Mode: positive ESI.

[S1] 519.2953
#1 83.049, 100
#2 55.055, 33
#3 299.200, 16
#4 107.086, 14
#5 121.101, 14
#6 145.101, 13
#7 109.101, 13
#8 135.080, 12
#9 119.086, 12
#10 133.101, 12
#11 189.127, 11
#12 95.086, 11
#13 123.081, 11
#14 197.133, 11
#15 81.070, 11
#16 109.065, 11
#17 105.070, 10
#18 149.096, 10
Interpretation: Ion C29H43O8+, likely [M+H]+ of C29H42O8; structure open. Retention time: 427 s.
Fragment ions: 55.055 C4H7+ | 81.070 C6H9+ | 83.049 C5H7O+ | 95.086 C7H11+ | 105.070 C8H9+ | 107.086 C8H11+ | 109.065 C7H9O+ | 109.101 C8H13+ | 119.086 C9H11+ | 123.081 C8H11O+ | 135.080 C9H11O+ | 149.096 C10H13O+ | 189.127 C13H17O+ | 197.133 C15H17+ | 299.200 C20H27O2+

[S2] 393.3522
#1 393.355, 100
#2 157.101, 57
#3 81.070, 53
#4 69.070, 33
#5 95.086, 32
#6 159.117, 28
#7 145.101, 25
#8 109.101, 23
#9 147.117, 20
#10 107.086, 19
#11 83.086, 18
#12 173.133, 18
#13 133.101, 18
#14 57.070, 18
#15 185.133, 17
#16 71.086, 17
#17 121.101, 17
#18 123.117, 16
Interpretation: Ranked ion formulas (unconfirmed): C29H45+ 0.88. Assuming C29H45+: fragments: 185.133 C14H17+, 109.101 C8H13+, 107.086 C8H11+, 95.086 C7H11+, 83.086 C6H11+, 81.070 C6H9+, 71.086 C5H11+, 69.070 C5H9+, 57.070 C4H9+. Retention time: 408 s.

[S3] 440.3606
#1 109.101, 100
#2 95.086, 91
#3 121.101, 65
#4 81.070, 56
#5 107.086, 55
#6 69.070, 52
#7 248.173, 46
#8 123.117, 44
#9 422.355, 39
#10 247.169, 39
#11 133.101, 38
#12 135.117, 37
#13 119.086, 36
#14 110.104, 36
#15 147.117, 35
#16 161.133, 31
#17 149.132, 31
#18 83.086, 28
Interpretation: Low-mass fragments fit 119.086 C9H11+, 109.101 C8H13+, 107.086 C8H11+, 95.086 C7H11+, 83.086 C6H11+, 81.070 C6H9+, 69.070 C5H9+. Retention time: 430 s.

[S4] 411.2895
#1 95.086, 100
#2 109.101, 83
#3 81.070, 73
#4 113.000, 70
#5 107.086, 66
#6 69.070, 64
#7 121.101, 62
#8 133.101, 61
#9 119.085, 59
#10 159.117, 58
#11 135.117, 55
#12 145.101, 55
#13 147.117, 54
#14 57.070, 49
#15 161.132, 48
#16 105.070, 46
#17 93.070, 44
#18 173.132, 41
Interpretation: Ranked ion formulas (unconfirmed): C27H39O3+ 0.89. Assuming C27H39O3+: peaks explained: 119.085 C9H11+, 109.101 C8H13+, 107.086 C8H11+, 105.070 C8H9+, 95.086 C7H11+, 93.070 C7H9+, 81.070 C6H9+, 69.070 C5H9+, 57.070 C4H9+. Retention time: 424 s.

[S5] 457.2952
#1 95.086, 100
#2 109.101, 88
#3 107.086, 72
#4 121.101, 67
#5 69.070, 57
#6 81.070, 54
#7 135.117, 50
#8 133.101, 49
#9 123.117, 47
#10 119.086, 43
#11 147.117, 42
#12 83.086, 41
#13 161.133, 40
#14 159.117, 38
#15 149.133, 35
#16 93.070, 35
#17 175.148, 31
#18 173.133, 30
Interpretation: Composition C28H41O5+; not identified further. This scan alone may not settle the call. Retention time: 430 s.
Fragment ions: 69.070 C5H9+ | 81.070 C6H9+ | 83.086 C6H11+ | 93.070 C7H9+ | 95.086 C7H11+ | 107.086 C8H11+ | 109.101 C8H13+ | 119.086 C9H11+

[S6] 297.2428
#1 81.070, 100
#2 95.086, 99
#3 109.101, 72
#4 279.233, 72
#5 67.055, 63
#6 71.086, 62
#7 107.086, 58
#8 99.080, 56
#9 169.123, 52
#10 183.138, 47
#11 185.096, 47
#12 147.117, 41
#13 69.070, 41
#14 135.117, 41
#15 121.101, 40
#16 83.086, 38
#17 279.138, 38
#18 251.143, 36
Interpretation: A weak lead: FA 18:1;O2, C18H34O4, [M+H-H2O]+. Retention time: 412 s.
Fragment ions: 67.055 C5H7+ | 69.070 C5H9+ | 71.086 C5H11+ | 81.070 C6H9+ | 83.086 C6H11+ | 95.086 C7H11+ | 99.080 C6H11O+ | 107.086 C8H11+ | 109.101 C8H13+ | 169.123 C10H17O2+ | 183.138 C11H19O2+ | 279.233 C18H31O2+ (H2O lost)

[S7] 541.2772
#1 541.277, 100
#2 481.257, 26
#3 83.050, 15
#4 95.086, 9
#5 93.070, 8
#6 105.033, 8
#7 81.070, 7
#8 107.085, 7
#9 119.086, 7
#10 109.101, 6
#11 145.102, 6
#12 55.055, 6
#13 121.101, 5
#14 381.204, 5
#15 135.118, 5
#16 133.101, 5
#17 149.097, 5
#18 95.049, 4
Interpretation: Best ion formula, uncertain: C29H42NaO8+. Retention time: 427 s.
Fragment ions: 55.055 C4H7+ | 81.070 C6H9+ | 83.050 C5H7O+ | 93.070 C7H9+ | 95.049 C6H7O+ | 95.086 C7H11+ | 105.033 C7H5O+ | 107.085 C8H11+ | 109.101 C8H13+ | 119.086 C9H11+ | 149.097 C10H13O+ | 381.204 C22H30NaO4+ | 481.257 C27H38NaO6+ (C2H4O2 lost) | 541.277 C29H42NaO8+ (precursor)

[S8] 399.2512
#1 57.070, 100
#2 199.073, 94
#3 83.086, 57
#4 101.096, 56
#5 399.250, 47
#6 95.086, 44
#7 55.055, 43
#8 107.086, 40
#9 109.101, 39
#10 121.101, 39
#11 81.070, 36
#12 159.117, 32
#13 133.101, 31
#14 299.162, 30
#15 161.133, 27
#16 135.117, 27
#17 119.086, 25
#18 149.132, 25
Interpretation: Tentatively Tri(butoxyethyl)phosphate, CCCCOCCOP(=O)(OCCOCCCC)OCCOCCCC (C18H39O7P, [M+H]+). Retention time: 395 s.
Chance of each structure for C18H39O7P [M+H]+: 65% Tri(butoxyethyl)phosphate, CCCCOCCOP(=O)(OCCOCCCC)OCCOCCCC | 3% tris[2-(2-methylpropoxy)ethyl] phosphate, CC(C)COCCOP(=O)(OCCOCC(C)C)OCCOCC(C)C | 3% tris(2-butan-2-yloxyethyl) phosphate, CCC(C)OCCOP(=O)(OCCOC(C)CC)OCCOC(C)CC | 29% none of these
Fragment ions: 55.055 C4H7+ | 57.070 C4H9+ | 81.070 C6H9+ | 83.086 C6H11+ | 95.086 C7H11+ | 101.096 C6H13O+ | 107.086 C8H11+ | 109.101 C8H13+ | 119.086 C9H11+ | 199.073 C6H16O5P+ | 299.162 C12H28O6P+ | 399.250 C18H40O7P+ (precursor)

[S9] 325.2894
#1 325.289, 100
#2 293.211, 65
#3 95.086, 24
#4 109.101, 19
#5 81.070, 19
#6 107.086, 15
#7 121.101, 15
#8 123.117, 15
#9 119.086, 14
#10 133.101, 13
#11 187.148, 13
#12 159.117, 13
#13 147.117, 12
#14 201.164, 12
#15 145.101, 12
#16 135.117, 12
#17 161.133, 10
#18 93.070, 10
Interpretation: Composition C24H37+; not identified further. This scan alone may not settle the call. Retention time: 418 s.
Fragment ions: 81.070 C6H9+ | 93.070 C7H9+ | 95.086 C7H11+ | 107.086 C8H11+ | 109.101 C8H13+ | 119.086 C9H11+ | 201.164 C15H21+ | 325.289 C24H37+ (precursor)

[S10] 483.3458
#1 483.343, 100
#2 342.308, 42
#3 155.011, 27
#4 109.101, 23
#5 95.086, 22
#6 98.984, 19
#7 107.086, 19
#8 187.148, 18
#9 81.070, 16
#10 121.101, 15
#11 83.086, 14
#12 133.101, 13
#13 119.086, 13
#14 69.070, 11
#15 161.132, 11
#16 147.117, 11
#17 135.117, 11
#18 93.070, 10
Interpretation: Low-mass fragments fit 119.086 C9H11+, 109.101 C8H13+, 107.086 C8H11+, 95.086 C7H11+, 93.070 C7H9+, 83.086 C6H11+, 81.070 C6H9+, 69.070 C5H9+. Retention time: 403 s.

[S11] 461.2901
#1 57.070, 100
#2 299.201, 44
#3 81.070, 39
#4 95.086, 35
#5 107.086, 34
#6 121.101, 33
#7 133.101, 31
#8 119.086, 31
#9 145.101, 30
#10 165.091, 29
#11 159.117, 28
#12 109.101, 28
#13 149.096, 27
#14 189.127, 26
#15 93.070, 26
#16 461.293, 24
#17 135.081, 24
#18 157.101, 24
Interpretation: Best ion formula, uncertain: C27H41O6+. Retention time: 426 s.
Fragment ions: 57.070 C4H9+ | 81.070 C6H9+ | 93.070 C7H9+ | 95.086 C7H11+ | 107.086 C8H11+ | 109.101 C8H13+ | 119.086 C9H11+ | 135.081 C9H11O+ | 149.096 C10H13O+ | 165.091 C10H13O2+ | 189.127 C13H17O+ | 299.201 C20H27O2+ | 461.293 C27H41O6+ (precursor)

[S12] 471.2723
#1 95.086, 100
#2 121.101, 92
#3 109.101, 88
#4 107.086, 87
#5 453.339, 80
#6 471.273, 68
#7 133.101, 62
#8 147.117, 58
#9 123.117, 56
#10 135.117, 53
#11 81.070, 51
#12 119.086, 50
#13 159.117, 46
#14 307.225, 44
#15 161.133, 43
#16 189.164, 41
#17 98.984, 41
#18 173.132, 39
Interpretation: Ion C26H40NaO6+, likely [M+Na]+ of C26H40O6; structure open. Retention time: 399 s.
Fragment ions: 81.070 C6H9+ | 95.086 C7H11+ | 107.086 C8H11+ | 109.101 C8H13+ | 119.086 C9H11+ | 189.164 C14H21+ | 307.225 C17H32NaO3+ | 471.273 C26H40NaO6+ (precursor)

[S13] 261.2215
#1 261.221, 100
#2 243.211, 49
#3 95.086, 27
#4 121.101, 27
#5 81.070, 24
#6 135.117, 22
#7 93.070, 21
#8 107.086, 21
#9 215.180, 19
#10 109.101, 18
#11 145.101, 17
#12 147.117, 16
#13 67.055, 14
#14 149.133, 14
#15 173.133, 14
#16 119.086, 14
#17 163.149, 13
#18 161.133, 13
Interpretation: A weak lead: FA 18:3, C18H30O2, [M+H-H2O]+. Retention time: 421 s.
Fragment ions: 67.055 C5H7+ | 81.070 C6H9+ | 93.070 C7H9+ | 95.086 C7H11+ | 107.086 C8H11+ | 109.101 C8H13+ | 119.086 C9H11+ | 163.149 C12H19+ (C6H10O lost) | 215.180 C16H23+ (C2H6O lost) | 243.211 C18H27+ (H2O lost) | 261.221 C18H29O+ (precursor)

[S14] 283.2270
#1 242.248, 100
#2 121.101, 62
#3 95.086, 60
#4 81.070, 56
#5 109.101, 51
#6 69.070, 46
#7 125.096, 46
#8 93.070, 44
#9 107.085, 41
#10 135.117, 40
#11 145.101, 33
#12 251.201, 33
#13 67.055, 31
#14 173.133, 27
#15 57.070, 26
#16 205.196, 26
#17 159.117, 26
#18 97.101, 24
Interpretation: Composition C17H31O3+; not identified further. Retention time: 432 s.
Fragment ions: 57.070 C4H9+ | 67.055 C5H7+ | 69.070 C5H9+ | 81.070 C6H9+ | 93.070 C7H9+ | 95.086 C7H11+ | 97.101 C7H13+ | 107.085 C8H11+ | 109.101 C8H13+ | 125.096 C8H13O+ | 205.196 C15H25+ (C2H6O3 lost) | 251.201 C16H27O2+ (CH4O lost)

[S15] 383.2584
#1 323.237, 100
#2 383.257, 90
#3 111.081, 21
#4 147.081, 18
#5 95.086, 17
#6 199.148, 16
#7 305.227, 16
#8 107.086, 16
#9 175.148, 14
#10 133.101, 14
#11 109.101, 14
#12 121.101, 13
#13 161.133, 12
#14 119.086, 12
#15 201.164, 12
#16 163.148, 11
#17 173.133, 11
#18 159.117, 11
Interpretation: Composition C25H35O3+; not identified further. This scan alone may not settle the call. Retention time: 395 s.
Chance of each structure for C25H34O3 [M+H]+: 20% 5,6-epoxy-3-hydroxy-5,6-dihydro-12'-apo-beta-caroten-12'-al, CC(C=O)=CC=CC=C(C)C=CC=C(C)C=CC12OC1(C)CC(O)CC2(C)C | 3% CC(C=O)=CC=CC=C(C)C=CC=C(C)C=C=C1C(C)(C)CC(O)CC1(C)O | 77% none of these
Fragment ions: 95.086 C7H11+ | 107.086 C8H11+ | 109.101 C8H13+ | 111.081 C7H11O+ | 119.086 C9H11+ | 147.081 C10H11O+ | 163.148 C12H19+ | 199.148 C15H19+ | 201.164 C15H21+ | 305.227 C23H29+ (C2H6O3 lost) | 323.237 C23H31O+ (C2H4O2 lost) | 383.257 C25H35O3+ (precursor)

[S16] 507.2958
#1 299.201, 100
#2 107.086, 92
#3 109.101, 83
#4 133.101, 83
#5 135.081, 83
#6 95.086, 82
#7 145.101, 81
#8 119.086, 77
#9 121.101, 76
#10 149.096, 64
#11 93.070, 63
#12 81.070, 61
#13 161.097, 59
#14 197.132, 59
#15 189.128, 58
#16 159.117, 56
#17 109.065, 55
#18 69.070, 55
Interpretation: Best ion formula, uncertain: C28H43O8+. Another ion of the same compound would help confirm this. Retention time: 417 s.
Fragment ions: 69.070 C5H9+ | 81.070 C6H9+ | 93.070 C7H9+ | 95.086 C7H11+ | 107.086 C8H11+ | 109.065 C7H9O+ | 109.101 C8H13+ | 119.086 C9H11+ | 135.081 C9H11O+ | 149.096 C10H13O+ | 161.097 C11H13O+ | 189.128 C13H17O+ | 197.132 C15H17+ | 299.201 C20H27O2+

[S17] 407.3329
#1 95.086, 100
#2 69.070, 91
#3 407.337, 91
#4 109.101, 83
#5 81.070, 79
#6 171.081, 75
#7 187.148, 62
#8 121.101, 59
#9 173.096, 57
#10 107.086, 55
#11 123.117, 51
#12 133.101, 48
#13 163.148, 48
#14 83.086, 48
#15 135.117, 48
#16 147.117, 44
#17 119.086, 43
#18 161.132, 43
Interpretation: Low-mass fragments fit 163.148 C12H19+, 119.086 C9H11+, 109.101 C8H13+, 107.086 C8H11+, 95.086 C7H11+, 83.086 C6H11+, 81.070 C6H9+, 69.070 C5H9+. Retention time: 402 s.

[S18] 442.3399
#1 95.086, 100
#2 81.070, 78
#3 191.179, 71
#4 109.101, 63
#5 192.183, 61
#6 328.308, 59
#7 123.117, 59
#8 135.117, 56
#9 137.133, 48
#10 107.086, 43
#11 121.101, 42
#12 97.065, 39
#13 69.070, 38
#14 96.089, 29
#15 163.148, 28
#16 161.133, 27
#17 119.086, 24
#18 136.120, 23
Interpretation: Composition C29H45O3+; not identified further. The selected precursor is its M+1 isotope peak. Retention time: 428 s.

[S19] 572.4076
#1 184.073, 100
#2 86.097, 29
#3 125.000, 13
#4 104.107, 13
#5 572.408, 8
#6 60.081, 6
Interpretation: A weak lead: LPC 23:2 or its isomer PC O-23:2, C31H60NO7P, [M+H-H2O]+. Retention time: 430 s.
Fragment ions: 60.081 C3H10N+ | 86.097 C5H12N+ | 104.107 C5H14NO+ | 125.000 C2H6O4P+ | 184.073 C5H15NO4P+ | 572.408 C31H59NO6P+ (precursor)

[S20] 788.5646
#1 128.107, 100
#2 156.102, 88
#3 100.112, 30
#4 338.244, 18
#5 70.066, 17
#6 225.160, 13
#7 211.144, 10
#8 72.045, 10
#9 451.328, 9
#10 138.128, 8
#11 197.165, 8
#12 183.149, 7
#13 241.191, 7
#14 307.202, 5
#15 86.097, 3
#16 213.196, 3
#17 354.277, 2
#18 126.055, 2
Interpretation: Low-mass fragments fit 156.102 C8H14NO2+, 138.128 C9H16N+, 128.107 C7H14NO+, 100.112 C6H14N+, 72.045 C3H6NO+, 70.066 C4H8N+. Commonly read as 70.066 (proline immonium), though other structures fit. Retention time: 414 s.

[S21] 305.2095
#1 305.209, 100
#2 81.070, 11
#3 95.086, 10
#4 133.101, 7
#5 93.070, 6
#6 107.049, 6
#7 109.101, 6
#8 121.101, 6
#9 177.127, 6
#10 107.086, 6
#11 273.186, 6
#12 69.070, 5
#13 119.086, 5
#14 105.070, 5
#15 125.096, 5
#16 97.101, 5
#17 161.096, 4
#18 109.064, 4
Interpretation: Low-mass fragments fit 125.096 C8H13O+, 119.086 C9H11+, 109.101 C8H13+, 109.064 C7H9O+, 107.086 C8H11+, 107.049 C7H7O+, 105.070 C8H9+, 97.101 C7H13+, 95.086 C7H11+, 93.070 C7H9+, 81.070 C6H9+, 69.070 C5H9+. Retention time: 394 s.

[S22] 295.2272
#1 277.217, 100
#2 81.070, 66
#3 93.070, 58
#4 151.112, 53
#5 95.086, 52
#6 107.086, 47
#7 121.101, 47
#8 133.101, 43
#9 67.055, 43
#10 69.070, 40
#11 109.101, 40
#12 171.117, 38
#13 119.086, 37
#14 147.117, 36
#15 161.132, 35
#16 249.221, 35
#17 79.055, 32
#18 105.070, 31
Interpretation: Ion C18H31O3+, likely [M+H]+ of C18H30O3; structure open. Class: Fatty Acyls. Retention time: 398 s.
Fragment ions: 67.055 C5H7+ | 69.070 C5H9+ | 79.055 C6H7+ | 81.070 C6H9+ | 93.070 C7H9+ | 95.086 C7H11+ | 105.070 C8H9+ | 107.086 C8H11+ | 109.101 C8H13+ | 119.086 C9H11+ | 151.112 C10H15O+ | 249.221 C17H29O+ (CH2O2 lost) | 277.217 C18H29O2+ (H2O lost)

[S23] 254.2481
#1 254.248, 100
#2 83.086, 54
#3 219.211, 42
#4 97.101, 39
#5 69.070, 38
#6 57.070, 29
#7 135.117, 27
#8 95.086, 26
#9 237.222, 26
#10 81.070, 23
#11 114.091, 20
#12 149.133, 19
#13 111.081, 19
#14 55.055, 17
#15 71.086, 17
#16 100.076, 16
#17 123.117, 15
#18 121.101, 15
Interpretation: Ion C16H32NO+, likely [M+H]+ of C16H31NO; structure open. Class: Fatty Acyls. Retention time: 427 s.
Fragment ions: 55.055 C4H7+ | 57.070 C4H9+ | 69.070 C5H9+ | 71.086 C5H11+ | 81.070 C6H9+ | 83.086 C6H11+ | 95.086 C7H11+ | 97.101 C7H13+ | 100.076 C5H10NO+ | 111.081 C7H11O+ | 114.091 C6H12NO+ | 219.211 C16H27+ (H2O + NH3 lost) | 237.222 C16H29O+ (NH3 lost) | 254.248 C16H32NO+ (precursor)

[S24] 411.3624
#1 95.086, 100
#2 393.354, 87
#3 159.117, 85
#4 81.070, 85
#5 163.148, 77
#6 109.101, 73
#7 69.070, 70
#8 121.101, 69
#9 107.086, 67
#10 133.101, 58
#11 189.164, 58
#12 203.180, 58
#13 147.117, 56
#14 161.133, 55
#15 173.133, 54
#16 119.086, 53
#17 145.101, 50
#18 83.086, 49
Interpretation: Low-mass fragments fit 163.148 C12H19+, 119.086 C9H11+, 109.101 C8H13+, 107.086 C8H11+, 95.086 C7H11+, 83.086 C6H11+, 81.070 C6H9+, 69.070 C5H9+. Retention time: 409 s.

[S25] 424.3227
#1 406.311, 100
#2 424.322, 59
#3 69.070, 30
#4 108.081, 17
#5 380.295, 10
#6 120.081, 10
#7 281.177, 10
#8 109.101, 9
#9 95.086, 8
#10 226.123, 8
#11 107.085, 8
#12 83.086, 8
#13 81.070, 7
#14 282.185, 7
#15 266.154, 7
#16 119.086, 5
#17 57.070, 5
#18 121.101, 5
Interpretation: Ion C28H42NO2+, likely [M+H]+ of C28H41NO2; structure open. Retention time: 400 s.
Fragment ions: 57.070 C4H9+ | 69.070 C5H9+ | 81.070 C6H9+ | 83.086 C6H11+ | 95.086 C7H11+ | 107.085 C8H11+ | 108.081 C7H10N+ | 109.101 C8H13+ | 119.086 C9H11+ | 120.081 C8H10N+ | 226.123 C15H16NO+ | 266.154 C18H20NO+ | 282.185 C19H24NO+ | 380.295 C26H38NO+ (C2H4O lost) | 406.311 C28H40NO+ (H2O lost) | 424.322 C28H42NO2+ (precursor)

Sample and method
Source given for the study: environmental samples
Instrument: Q Exactive
Sample: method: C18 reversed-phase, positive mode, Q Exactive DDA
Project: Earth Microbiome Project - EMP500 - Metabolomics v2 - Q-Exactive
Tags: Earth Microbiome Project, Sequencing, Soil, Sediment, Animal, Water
